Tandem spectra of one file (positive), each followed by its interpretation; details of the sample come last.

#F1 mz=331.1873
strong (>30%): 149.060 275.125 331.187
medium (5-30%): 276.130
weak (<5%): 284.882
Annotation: Tentative composition C18H28NaO4+. A better scan would help confirm this. RT 6.7 min.
Assigned peaks: 331.187: precursor | 275.125: C14H20NaO4+ (C4H8 lost) | 149.060: C9H9O2+

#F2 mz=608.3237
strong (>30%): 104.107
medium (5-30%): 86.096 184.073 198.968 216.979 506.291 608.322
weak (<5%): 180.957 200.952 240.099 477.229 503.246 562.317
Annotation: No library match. Candidate ion formulas, none certain: C30H51NNaO8S+, score 0.10. Small ions: 104.107 C5H14NO+, 86.096 C5H12N+. Often a marker: 104.107 (choline); isomers are possible. RT 6.8 min.

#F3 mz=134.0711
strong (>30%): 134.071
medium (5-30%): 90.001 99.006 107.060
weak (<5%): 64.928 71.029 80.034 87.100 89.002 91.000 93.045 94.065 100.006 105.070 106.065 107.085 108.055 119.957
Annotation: C7H8N3+; most likely C7H7N3 as [M+H]+. No structure assigned. RT 6.7 min.

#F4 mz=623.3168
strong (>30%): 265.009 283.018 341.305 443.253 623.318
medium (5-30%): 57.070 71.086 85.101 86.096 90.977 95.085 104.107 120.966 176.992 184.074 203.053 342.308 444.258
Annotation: Probably LPI 18:0, C27H53O12P, as [M+Na]+. RT 6.7 min.
Assigned peaks: 623.318: precursor | 443.253: C21H41NaO6P+ | 341.305: C21H41O3+ | 283.018: C6H13NaO9P+ | 265.009: C6H11NaO8P+ | 203.053: C6H12NaO6+ | 184.074: C9H12O4+• | 176.992: C3H7NaO5P+ | 95.085: C7H11+ | 85.101: C6H13+ | 71.086: C5H11+ | 57.070: C4H9+

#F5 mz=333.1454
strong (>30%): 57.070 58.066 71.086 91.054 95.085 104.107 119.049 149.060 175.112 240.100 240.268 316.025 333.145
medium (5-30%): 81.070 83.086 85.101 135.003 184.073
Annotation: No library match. Candidate ion formulas, none certain: C17H21N2O5+, score 0.12. Small ions: 104.107 C5H14NO+, 95.085 C7H11+, 91.054 C7H7+, 85.101 C6H13+, 83.086 C6H11+, 81.070 C6H9+, 71.086 C5H11+, 58.066 C3H8N+, 57.070 C4H9+. Often a marker: 104.107 (choline), 91.054 (benzyl or tropylium); isomers are possible. RT 6.9 min.

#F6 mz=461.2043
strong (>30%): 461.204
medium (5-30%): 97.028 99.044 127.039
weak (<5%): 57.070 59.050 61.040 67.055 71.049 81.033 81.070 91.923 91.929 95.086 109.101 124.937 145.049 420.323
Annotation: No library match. No confident formula. Small ions: 127.039 C6H7O3+, 109.101 C8H13+, 99.044 C5H7O2+, 97.028 C5H5O2+, 95.086 C7H11+, 81.070 C6H9+, 81.033 C5H5O+, 71.049 C4H7O+, 67.055 C5H7+, 59.050 C3H7O+, 57.070 C4H9+. RT 6.8 min.

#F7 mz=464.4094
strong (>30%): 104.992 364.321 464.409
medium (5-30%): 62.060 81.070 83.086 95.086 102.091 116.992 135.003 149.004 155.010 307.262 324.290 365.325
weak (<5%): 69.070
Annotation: C29H54NO3+; most likely C29H53NO3 as [M+H]+. No structure assigned. A better scan would help confirm this. RT 6.8 min.
Assigned peaks: 464.409: precursor | 364.321: C23H42NO2+ | 324.290: C20H38NO2+ | 307.262: C20H35O2+ | 102.091: C5H12NO+ | 95.086: C7H11+ | 83.086: C6H11+ | 81.070: C6H9+ | 69.070: C5H9+ | 62.060: C2H8NO+
Possible structures for C29H53NO3 [M+H]+ (probability): CCCCCC=CCC=CCCCCCCCC(=O)OCCN1C(C)(C)CC(O)CC1(C)C (in silico), p=15% | none of these, p=85%

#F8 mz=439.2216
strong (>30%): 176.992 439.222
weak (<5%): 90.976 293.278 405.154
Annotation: Tentative composition C21H37NaO6P+. RT 6.8 min.
Assigned peaks: 439.222: precursor | 176.992: C3H7NaO5P+
Possible structures for C21H37O6P [M+Na]+ (probability): CPA(18:2(9Z,12Z)/0:0), CCCCCC=CCC=CCCCCCCCC(=O)OCC1COP(=O)(O)O1, p=22% | none of these, p=78%

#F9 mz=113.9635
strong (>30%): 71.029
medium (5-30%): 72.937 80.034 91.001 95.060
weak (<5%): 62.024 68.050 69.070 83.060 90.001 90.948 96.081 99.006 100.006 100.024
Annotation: Probably not a sample metabolite as such: iron adduct ion, FeC2H4NO+. A better scan would help confirm this. RT 6.8 min.

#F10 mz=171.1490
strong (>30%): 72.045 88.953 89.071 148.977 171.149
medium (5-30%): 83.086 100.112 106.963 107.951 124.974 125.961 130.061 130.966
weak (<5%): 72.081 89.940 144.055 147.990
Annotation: C9H19N2O+; most likely C9H18N2O as [M+H]+. No structure assigned. RT 6.8 min.

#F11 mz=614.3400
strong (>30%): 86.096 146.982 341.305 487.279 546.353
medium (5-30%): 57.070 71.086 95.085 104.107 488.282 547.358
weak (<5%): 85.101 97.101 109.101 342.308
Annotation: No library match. No confident formula. Small ions: 104.107 C5H14NO+, 95.085 C7H11+, 86.096 C5H12N+, 71.086 C5H11+, 57.070 C4H9+. Often a marker: 86.096 (leucine or isoleucine immonium); isomers are possible. RT 6.8 min.

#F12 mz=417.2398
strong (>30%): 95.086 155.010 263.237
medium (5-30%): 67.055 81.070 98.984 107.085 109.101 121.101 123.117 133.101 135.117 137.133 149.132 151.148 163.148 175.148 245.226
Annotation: Tentative composition C21H38O6P+. RT 6.8 min.
Assigned peaks: 263.237: C18H31O+ | 245.226: C18H29+ | 175.148: C13H19+ | 163.148: C12H19+ | 155.010: C3H8O5P+ | 151.148: C11H19+ | 149.132: C11H17+ | 137.133: C10H17+ | 135.117: C10H15+ | 133.101: C10H13+ | 123.117: C9H15+ | 121.101: C9H13+ | 109.101: C8H13+ | 107.085: C8H11+ | 98.984: H4O4P+ | 95.086: C7H11+ | 81.070: C6H9+ | 67.055: C5H7+
Possible structures for C21H37O6P [M+H]+ (probability): CPA(18:2(9Z,12Z)/0:0), CCCCCC=CCC=CCCCCCCCC(=O)OCC1COP(=O)(O)O1, p=43% | none of these, p=57%

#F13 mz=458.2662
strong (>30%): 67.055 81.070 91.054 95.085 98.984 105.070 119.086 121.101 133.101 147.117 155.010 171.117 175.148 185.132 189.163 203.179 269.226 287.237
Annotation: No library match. Candidate ion formulas, none certain: C23H41NO6P+, score 0.79. If right, neutral C23H40NO6P, [M+H]+. Assuming C23H41NO6P+: main product ions: 287.237 C20H31O+, 269.226 C20H29+, 203.179 C15H23+, 189.163 C14H21+, 185.132 C14H17+, 175.148 C13H19+, 171.117 C13H15+, 155.010 C3H8O5P+, 147.117 C11H15+, 133.101 C10H13+, 121.101 C9H13+, 119.086 C9H11+, 105.070 C8H9+, 98.984 H4O4P+, 95.085 C7H11+, 91.054 C7H7+, 81.070 C6H9+, 67.055 C5H7+. RT 6.7 min.

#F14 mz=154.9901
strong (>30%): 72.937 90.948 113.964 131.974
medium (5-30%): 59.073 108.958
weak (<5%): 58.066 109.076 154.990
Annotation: Reads as inorganic or metal-containing ion. RT 7.0 min.

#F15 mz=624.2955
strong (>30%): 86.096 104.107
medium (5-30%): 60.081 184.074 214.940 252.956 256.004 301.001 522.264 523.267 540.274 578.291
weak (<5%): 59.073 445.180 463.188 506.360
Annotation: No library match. No confident formula. Precursor loses CH2O2 to 578.291. Small ions: 104.107 C5H14NO+, 86.096 C5H12N+, 60.081 C3H10N+. Often a marker: 104.107 (choline); isomers are possible. RT 6.9 min.

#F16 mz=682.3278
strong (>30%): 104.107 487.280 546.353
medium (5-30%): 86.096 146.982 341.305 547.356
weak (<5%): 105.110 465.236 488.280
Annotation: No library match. No confident formula. Small ions: 104.107 C5H14NO+, 86.096 C5H12N+. Often a marker: 104.107 (choline); isomers are possible. RT 6.9 min.

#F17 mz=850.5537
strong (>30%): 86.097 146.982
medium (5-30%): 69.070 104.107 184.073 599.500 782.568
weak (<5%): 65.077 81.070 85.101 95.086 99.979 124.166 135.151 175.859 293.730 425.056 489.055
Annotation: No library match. No confident formula. Small ions: 104.107 C5H14NO+, 86.097 C5H12N+, 69.070 C5H9+. RT 6.8 min.

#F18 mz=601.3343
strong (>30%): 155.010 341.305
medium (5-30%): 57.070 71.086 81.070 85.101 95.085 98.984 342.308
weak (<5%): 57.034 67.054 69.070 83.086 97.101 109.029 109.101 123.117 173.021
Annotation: Probably LPI 18:0, C27H53O12P, as [M+H]+. RT 6.7 min.
Assigned peaks: 341.305: C21H41O3+ | 155.010: C3H8O5P+ | 109.101: C8H13+ | 98.984: H4O4P+ | 95.085: C7H11+ | 85.101: C6H13+ | 83.086: C6H11+ | 81.070: C6H9+ | 71.086: C5H11+ | 57.070: C4H9+

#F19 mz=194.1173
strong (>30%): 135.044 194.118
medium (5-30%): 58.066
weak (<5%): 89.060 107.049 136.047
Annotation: [M]+ of C11H16NO2; best candidate, uncertain: (4-carboxyphenyl)methyl-trimethylazanium, C[N+](C)(C)Cc1ccc(C(=O)O)cc1. RT 6.9 min.
Assigned peaks: 194.118: precursor | 135.044: C8H7O2+ (C3H9N lost) | 107.049: C7H7O+ (C4H9NO lost) | 58.066: C3H8N+
Possible structures for C11H16NO2 [M]+ (probability): (4-carboxyphenyl)methyl-trimethylazanium, C[N+](C)(C)Cc1ccc(C(=O)O)cc1, p=58% | (3-carboxyphenyl)methyl-trimethylazanium, C[N+](C)(C)Cc1cccc(C(=O)O)c1, p=6% | none of these, p=36%

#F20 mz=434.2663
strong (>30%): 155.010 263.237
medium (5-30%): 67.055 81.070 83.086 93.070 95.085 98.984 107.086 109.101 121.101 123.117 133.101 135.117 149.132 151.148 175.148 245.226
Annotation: Tentative composition C21H41NO6P+. RT 6.8 min.
Assigned peaks: 263.237: C18H31O+ | 245.226: C18H29+ | 175.148: C13H19+ | 155.010: C3H8O5P+ | 151.148: C11H19+ | 149.132: C11H17+ | 135.117: C10H15+ | 133.101: C10H13+ | 123.117: C9H15+ | 121.101: C9H13+ | 109.101: C8H13+ | 107.086: C8H11+ | 98.984: H4O4P+ | 95.085: C7H11+ | 93.070: C7H9+ | 83.086: C6H11+ | 81.070: C6H9+ | 67.055: C5H7+
Possible structures for C21H37O6P [M+NH4]+ (probability): CPA(18:2(9Z,12Z)/0:0), CCCCCC=CCC=CCCCCCCCC(=O)OCC1COP(=O)(O)O1, p=44% | none of these, p=56%

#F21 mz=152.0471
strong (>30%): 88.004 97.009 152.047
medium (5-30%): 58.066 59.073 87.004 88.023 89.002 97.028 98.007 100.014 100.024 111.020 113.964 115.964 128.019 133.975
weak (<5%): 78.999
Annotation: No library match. No confident formula. Small ions: 97.028 C5H5O2+, 58.066 C3H8N+. RT 7.0 min.

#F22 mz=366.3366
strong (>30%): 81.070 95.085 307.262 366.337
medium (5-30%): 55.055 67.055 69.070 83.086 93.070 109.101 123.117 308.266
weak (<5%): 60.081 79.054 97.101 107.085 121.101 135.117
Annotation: Tentatively the lipid FA 18:2 ester of choline (C23H44NO2, [M]+). RT 6.8 min.
Assigned peaks: 366.337: precursor | 307.262: C20H35O2+ (C3H9N lost) | 123.117: C9H15+ | 109.101: C8H13+ | 107.085: C8H11+ | 97.101: C7H13+ | 95.085: C7H11+ | 93.070: C7H9+ | 83.086: C6H11+ | 81.070: C6H9+ | 69.070: C5H9+ | 67.055: C5H7+ | 55.055: C4H7+

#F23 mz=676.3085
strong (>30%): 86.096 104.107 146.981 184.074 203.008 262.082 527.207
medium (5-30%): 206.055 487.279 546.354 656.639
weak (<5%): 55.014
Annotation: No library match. No confident formula. Small ions: 104.107 C5H14NO+, 86.096 C5H12N+. Often a marker: 104.107 (choline); isomers are possible. RT 7.0 min.

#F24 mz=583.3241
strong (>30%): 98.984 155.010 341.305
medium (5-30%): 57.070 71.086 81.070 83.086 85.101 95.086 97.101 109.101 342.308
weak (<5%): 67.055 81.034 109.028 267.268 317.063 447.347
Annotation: Probably LPI 18:0, C27H53O12P, as [M+H-H2O]+. RT 6.7 min.
Assigned peaks: 341.305: C21H41O3+ | 317.063: C9H18O10P+ | 155.010: C3H8O5P+ | 109.101: C8H13+ | 98.984: H4O4P+ | 97.101: C7H13+ | 95.086: C7H11+ | 85.101: C6H13+ | 83.086: C6H11+ | 81.070: C6H9+ | 71.086: C5H11+ | 67.055: C5H7+ | 57.070: C4H9+

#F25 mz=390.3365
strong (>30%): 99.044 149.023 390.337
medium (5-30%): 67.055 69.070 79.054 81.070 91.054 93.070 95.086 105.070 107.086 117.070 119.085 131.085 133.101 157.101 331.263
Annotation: Tentative composition C25H44NO2+. RT 6.7 min.
Assigned peaks: 390.337: precursor | 331.263: C22H35O2+ (C3H9N lost) | 157.101: C12H13+ | 133.101: C10H13+ | 131.085: C10H11+ | 119.085: C9H11+ | 117.070: C9H9+ | 107.086: C8H11+ | 105.070: C8H9+ | 99.044: C5H7O2+ | 95.086: C7H11+ | 93.070: C7H9+ | 91.054: C7H7+ | 81.070: C6H9+ | 79.054: C6H7+ | 69.070: C5H9+ | 67.055: C5H7+
